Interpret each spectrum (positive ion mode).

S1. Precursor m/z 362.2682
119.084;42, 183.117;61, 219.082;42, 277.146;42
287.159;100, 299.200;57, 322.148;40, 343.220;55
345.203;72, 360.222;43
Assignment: Best ion formula, uncertain: C22H36NO3+. Eluted at 3.8 min.

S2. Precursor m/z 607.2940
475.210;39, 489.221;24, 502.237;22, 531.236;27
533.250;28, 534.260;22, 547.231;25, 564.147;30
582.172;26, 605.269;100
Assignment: Best ion formula, uncertain: C36H39N4O5+. Another ion of the same compound would help confirm this. Eluted at 8.9 min.
Annotated peaks: 475.210 C30H27N4O2+; 489.221 C32H29N2O3+; 531.236 C33H31N4O3+; 533.250 C33H33N4O3+; 534.260 C35H36NO4+; 547.231 C33H31N4O4+

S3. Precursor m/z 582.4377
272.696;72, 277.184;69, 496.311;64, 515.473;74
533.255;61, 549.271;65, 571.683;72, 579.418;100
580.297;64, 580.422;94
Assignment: Best ion formula, uncertain: C33H60NO7+. Eluted at 10.1 min.

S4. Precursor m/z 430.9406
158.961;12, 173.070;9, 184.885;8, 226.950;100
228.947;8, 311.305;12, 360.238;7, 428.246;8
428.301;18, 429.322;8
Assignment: Reads as inorganic or metal-containing ion. This scan alone may not settle the call. Eluted at 10.4 min.

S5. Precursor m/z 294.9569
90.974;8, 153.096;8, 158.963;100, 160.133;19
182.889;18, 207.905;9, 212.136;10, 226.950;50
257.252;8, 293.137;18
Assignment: Reads as inorganic or metal-containing ion. Eluted at 10.8 min.

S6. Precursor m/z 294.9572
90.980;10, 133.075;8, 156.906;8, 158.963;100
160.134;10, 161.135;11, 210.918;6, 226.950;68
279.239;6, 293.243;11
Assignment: Reads as inorganic or metal-containing ion. Eluted at 11.6 min.

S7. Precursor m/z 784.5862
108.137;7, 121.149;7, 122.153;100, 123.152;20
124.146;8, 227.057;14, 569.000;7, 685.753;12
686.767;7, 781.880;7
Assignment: Best ion formula, uncertain: C44H83NO8P+. Much of the strong signal is not assigned to this ion. Eluted at 12.2 min.

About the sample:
Organism or sample type: Cyanobacteria
MS platform: maXis
Preparation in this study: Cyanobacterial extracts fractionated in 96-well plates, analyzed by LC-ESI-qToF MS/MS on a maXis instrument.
Method: LC-ESI-qToF MS/MS, maXis
Study: Cyanobacteria
MassIVE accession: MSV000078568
